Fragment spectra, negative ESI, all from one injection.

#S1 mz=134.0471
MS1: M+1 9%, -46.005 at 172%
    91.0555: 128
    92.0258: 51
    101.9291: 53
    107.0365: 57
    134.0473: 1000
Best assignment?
Composition C5H4N5-; not identified further. It comes off at 1381 s. Collision energy 40.

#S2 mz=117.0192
    59.0138: 785 "C2H3O2- (C2H2O2 lost)"
    60.0658: 88
    71.0503: 1000
    72.0091: 198
    73.0296: 940 "C3H5O2- (CO2 lost)"
    74.0249: 299
    75.0090: 239 "C2H3O3- (C2H2O lost)"
    87.8803: 104
    117.0197: 245 "C4H5O4- precursor"
Identity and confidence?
Composition C4H5O4-; not identified further. The spectrum may be mixed. It comes off at 1436 s. Collision energy 40.

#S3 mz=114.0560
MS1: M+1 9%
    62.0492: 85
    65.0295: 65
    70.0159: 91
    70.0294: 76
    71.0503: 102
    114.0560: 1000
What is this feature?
C5H8NO2-; most likely C5H9NO2 as [M-H]-. No structure assigned. It comes off at 1498 s. Collision energy 40.

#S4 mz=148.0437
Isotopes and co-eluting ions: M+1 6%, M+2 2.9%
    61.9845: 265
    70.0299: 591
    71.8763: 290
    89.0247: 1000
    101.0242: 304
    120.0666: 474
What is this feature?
Ion formula probably C5H10NO2S-. This scan alone may not settle the call. Some main peaks are unassigned, so the spectrum may be mixed. It comes off at 1429 s. Collision energy 40.

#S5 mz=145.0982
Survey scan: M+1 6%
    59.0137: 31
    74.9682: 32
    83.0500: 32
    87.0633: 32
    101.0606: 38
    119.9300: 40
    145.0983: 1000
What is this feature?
Ion formula probably C6H13N2O2-. It comes off at 1454 s. Collision energy 40.

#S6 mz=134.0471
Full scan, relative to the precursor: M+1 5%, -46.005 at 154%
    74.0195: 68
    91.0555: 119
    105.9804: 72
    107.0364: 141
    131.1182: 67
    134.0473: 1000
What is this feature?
Composition C5H4N5-; not identified further. It comes off at 1407 s. Collision energy 40.

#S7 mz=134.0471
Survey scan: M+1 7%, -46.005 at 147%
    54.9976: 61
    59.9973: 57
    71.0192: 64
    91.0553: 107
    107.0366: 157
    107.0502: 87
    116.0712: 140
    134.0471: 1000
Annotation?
Composition C5H4N5-; not identified further. It comes off at 1445 s. Collision energy 40.

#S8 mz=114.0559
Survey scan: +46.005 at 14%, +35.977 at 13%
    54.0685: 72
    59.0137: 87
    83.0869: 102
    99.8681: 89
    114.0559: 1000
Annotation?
C5H8NO2-; most likely C5H9NO2 as [M-H]-. No structure assigned. It comes off at 1465 s. Collision energy 40.

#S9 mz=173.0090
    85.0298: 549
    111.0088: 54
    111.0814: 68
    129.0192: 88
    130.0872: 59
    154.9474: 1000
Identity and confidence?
[M-H]- of C6H6O6; best candidate, uncertain: Aconitic acid, O=C(O)C=C(CC(=O)O)C(=O)O. Some main peaks are unassigned, so the spectrum may be mixed. The spectrum may be mixed. It comes off at 1423 s. Collision energy 40.

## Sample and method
Organism or sample type: Mus musculus
Instrument: Thermo Q Exactive Orbitrap
Material: T cells
Extract: 80% methanol
Run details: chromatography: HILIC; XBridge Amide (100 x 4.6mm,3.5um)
